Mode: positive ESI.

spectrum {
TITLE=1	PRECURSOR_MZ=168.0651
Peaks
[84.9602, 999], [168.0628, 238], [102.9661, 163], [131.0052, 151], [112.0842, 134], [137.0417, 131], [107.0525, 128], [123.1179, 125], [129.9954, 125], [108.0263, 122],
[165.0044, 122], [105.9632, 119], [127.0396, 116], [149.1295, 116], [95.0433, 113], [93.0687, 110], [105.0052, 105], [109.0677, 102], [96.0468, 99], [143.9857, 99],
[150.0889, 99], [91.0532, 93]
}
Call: Not annotated. Eluted at 39 s.

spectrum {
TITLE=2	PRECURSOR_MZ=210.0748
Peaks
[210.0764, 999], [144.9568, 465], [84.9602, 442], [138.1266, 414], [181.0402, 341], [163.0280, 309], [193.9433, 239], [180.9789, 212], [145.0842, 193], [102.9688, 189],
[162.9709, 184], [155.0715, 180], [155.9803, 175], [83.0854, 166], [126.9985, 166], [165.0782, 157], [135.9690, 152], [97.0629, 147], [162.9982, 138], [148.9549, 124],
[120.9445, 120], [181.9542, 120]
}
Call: Small ions: 155.0715 C8H11O3+, 83.0854 C6H11+. Eluted at 48 s.

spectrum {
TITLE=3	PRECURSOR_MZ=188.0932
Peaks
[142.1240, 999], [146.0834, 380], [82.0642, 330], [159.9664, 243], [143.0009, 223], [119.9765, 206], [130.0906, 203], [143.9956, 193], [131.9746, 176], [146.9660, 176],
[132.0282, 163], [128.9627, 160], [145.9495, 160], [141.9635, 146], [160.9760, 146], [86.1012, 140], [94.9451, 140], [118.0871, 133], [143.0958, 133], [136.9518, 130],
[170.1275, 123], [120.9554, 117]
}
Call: The ion is C8H14NO4+. This scan alone may not settle the call. Much of the strong signal is not assigned to this ion. Eluted at 50 s.

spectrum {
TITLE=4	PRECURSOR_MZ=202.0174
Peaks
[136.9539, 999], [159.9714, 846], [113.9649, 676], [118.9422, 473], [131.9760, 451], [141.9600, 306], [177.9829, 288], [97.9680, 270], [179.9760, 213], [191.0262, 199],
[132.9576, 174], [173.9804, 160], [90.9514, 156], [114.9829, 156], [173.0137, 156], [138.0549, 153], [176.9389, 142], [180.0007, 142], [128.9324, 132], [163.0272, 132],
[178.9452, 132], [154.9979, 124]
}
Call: Reads as inorganic or metal-containing ion. Estimated probability 0.65. Eluted at 52 s.

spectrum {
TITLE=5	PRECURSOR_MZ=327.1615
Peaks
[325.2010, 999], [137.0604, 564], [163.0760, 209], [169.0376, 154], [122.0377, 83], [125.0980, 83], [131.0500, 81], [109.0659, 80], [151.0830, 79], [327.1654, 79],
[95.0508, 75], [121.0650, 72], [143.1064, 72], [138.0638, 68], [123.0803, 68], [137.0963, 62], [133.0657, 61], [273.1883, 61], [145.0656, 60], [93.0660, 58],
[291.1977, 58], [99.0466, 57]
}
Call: The ion is C20H23O4+. This scan alone may not settle the call. Much of the strong signal is not assigned to this ion. Eluted at 184 s.

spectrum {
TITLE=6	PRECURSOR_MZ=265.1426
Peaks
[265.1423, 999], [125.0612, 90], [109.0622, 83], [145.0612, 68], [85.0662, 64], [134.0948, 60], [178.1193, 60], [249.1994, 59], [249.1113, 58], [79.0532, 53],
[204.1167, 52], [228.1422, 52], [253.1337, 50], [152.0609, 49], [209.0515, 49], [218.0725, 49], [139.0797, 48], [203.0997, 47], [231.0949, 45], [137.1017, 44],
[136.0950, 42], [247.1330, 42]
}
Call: Tentative composition C13H22NaO4+. This ion alone may not settle the call. Eluted at 187 s.

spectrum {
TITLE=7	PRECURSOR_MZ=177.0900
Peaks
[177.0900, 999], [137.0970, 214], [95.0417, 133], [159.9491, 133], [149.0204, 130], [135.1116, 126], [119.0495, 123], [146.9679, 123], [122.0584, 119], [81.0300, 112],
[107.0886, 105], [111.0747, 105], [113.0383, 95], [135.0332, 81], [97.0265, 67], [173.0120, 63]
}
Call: Tentative composition C9H14NaO2+. This ion alone may not settle the call. Eluted at 229 s.

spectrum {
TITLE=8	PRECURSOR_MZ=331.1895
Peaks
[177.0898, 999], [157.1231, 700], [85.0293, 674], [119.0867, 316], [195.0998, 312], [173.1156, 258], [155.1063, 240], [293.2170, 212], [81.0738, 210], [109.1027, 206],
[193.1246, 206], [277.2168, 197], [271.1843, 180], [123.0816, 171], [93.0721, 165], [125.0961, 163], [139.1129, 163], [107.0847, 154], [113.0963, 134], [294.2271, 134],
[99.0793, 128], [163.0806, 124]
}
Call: Tentative composition C18H28NaO4+. Estimated probability 0.86. Eluted at 229 s.
Peak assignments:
- 85.0293 = C4H5O2+
- 109.1027 = C8H13+
- 113.0963 = C7H13O+
- 119.0867 = C9H11+
- 123.0816 = C8H11O+
- 125.0961 = C8H13O+
- 139.1129 = C9H15O+
- 157.1231 = C9H17O2+
- 177.0898 = C9H14NaO2+
- 195.0998 = C9H16NaO3+

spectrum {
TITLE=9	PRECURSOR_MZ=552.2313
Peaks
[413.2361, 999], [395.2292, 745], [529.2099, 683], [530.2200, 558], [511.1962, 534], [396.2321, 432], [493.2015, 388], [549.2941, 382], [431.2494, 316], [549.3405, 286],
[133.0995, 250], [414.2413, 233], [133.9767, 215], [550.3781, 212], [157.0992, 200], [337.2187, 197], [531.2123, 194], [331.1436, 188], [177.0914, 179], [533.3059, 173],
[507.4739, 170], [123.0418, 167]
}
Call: Unassigned. Eluted at 243 s.

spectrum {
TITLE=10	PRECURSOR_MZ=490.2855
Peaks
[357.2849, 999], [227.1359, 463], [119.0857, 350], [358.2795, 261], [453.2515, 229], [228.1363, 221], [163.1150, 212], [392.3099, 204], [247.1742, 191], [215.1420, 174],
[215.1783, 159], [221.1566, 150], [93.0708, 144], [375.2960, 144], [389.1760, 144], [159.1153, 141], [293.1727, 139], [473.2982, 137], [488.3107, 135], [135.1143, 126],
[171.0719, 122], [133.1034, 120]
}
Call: Tentative composition C24H44NO7S+. Estimated probability 0.83. Eluted at 243 s.
Peak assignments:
- 93.0708 = C7H9+
- 119.0857 = C9H11+
- 247.1742 = C13H27O2S+
- 357.2849 = C21H41O2S+
- 358.2795 = C20H40NO2S+
- 375.2960 = C21H43O3S+

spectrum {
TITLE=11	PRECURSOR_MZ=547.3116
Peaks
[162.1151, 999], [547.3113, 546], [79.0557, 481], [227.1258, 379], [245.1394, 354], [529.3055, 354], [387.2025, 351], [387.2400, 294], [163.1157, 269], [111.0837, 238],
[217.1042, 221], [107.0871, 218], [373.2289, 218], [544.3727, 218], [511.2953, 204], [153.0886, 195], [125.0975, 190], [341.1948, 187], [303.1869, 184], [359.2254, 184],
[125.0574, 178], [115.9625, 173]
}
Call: Small ions: 125.0975 C8H13O+, 107.0871 C8H11+. Eluted at 245 s.

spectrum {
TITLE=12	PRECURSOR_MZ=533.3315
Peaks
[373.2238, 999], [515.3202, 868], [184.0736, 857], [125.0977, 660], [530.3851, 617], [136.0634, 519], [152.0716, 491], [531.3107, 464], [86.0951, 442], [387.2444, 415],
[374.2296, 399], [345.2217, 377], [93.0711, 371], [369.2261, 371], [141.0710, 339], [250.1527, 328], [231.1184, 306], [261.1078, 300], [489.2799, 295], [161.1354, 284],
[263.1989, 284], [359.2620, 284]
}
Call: Mass differences fit H2O to 515.3202. Small ions: 152.0716 C8H10NO2+, 141.0710 C11H9+, 125.0977 C8H13O+, 93.0711 C7H9+. Eluted at 250 s.

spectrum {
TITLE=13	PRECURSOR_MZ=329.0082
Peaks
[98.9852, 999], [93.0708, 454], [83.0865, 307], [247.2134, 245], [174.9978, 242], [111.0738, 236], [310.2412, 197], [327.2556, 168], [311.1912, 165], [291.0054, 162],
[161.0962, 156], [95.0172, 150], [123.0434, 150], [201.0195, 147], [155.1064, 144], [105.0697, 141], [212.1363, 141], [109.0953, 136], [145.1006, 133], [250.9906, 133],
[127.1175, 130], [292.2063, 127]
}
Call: Small ions: 105.0697 C8H9+, 93.0708 C7H9+, 83.0865 C6H11+. Eluted at 259 s.

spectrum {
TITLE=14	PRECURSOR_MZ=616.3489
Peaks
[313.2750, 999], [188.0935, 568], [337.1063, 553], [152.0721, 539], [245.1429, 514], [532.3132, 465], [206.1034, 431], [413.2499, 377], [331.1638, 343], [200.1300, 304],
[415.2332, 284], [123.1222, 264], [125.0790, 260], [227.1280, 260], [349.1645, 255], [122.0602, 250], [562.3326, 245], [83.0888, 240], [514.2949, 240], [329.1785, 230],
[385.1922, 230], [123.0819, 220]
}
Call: Likely formula C27H54NO12P ([M+H]+, ion C27H55NO12P+). This scan alone may not settle the call. Estimated probability 0.75. Eluted at 299 s.
Structure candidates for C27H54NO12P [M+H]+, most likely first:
- CCCCCCCCCCCCCCCC(=O)OCC(O)COP(=O)(O)OCCNCC1(O)OCC(O)C(O)C1O: 0.28
- CCCCCCCCCCCCCCCC(=O)OC(CO)COP(=O)(O)OCCNCC1(O)OCC(O)C(O)C1O: 0.09
- none of these: 0.63
Peak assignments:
- 122.0602 = C7H8NO+
- 123.0819 = C8H11O+
- 152.0721 = C8H10NO2+
- 188.0935 = C8H14NO4+
- 200.1300 = C10H18NO3+
- 206.1034 = C8H16NO5+
- 227.1280 = C12H19O4+
- 245.1429 = C15H19NO2+•
- 313.2750 = C19H37O3+
- 337.1063 = C13H22O8P+
- 349.1645 = C12H30O9P+
- 514.2949 = C26H45NO7P+

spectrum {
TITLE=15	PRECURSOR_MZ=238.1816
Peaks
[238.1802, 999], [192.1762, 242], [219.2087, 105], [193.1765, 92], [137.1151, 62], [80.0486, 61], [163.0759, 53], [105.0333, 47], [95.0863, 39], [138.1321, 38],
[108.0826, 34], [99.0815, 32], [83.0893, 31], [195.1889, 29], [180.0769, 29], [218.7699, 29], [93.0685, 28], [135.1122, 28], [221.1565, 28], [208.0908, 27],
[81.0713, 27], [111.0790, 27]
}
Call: Tentative composition C14H24NO2+. Eluted at 310 s.

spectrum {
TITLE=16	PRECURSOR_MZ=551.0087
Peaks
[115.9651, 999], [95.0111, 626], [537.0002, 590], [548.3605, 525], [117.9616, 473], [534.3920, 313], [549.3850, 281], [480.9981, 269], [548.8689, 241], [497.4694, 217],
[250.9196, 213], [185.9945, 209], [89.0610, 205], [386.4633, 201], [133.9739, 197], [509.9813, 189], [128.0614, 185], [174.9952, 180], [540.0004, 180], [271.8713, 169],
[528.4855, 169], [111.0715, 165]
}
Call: Small ions: 89.0610 C4H9O2+. Eluted at 396 s.

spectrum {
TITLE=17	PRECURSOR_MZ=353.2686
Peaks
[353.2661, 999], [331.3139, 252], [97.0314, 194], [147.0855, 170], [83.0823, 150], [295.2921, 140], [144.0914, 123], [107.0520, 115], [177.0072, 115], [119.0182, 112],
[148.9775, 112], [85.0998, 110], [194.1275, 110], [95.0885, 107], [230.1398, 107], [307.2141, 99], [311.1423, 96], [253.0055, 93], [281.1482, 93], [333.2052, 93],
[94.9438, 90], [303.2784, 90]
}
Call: Tentative composition C19H38NaO4+. This ion alone may not settle the call. Much of the strong signal is not assigned to this ion. Eluted at 406 s.

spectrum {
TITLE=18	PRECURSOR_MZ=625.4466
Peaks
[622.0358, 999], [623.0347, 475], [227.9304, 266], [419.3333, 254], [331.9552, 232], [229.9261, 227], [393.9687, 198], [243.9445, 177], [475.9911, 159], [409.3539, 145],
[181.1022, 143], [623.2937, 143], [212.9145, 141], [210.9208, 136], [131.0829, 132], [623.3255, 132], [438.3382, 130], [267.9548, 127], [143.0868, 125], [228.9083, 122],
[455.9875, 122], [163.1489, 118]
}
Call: Small ions: 163.1489 C12H19+, 143.0868 C11H11+. Eluted at 407 s.

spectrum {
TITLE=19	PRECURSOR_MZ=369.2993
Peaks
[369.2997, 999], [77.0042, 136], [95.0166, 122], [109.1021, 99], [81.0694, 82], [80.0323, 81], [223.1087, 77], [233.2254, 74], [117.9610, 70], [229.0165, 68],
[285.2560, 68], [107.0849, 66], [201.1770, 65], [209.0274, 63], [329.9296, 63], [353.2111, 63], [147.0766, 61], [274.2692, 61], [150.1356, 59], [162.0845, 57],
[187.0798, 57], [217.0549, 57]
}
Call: Small ions: 147.0766 C5H11N2O3+, 109.1021 C8H13+. Eluted at 418 s.

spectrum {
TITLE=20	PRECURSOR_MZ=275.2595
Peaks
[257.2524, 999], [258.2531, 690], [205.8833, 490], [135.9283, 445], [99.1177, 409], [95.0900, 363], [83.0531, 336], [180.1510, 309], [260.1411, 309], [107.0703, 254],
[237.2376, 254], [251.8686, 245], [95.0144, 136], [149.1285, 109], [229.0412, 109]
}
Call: The ion is C16H35O3+. Possibly formed in the source. Eluted at 435 s.

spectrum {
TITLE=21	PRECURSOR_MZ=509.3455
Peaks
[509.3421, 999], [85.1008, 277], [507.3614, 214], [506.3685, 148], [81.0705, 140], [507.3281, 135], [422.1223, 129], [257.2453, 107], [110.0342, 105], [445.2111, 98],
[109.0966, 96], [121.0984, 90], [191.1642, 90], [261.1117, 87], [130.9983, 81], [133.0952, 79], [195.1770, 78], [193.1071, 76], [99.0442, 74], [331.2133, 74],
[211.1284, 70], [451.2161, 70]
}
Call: Small ions: 85.1008 C6H13+, 81.0705 C6H9+. Eluted at 438 s.

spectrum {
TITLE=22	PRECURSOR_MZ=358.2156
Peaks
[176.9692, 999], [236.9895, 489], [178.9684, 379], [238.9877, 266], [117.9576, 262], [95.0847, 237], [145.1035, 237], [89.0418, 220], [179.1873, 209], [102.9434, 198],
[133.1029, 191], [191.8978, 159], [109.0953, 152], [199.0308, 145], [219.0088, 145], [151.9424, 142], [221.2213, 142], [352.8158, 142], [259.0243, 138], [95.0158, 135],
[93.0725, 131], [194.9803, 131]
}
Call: Small ions: 133.1029 C10H13+. Eluted at 482 s.

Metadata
Source: Homo sapiens
Instrument: maXis
Preparation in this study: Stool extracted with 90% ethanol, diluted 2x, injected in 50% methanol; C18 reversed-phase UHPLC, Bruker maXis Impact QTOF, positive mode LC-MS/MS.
Sample metadata: extract: 90% ethanol; cesarean delivery: No; clinical group: rotavirus vaccine responder; treatment: antibiotic use: <1 week; material: stool
Dataset: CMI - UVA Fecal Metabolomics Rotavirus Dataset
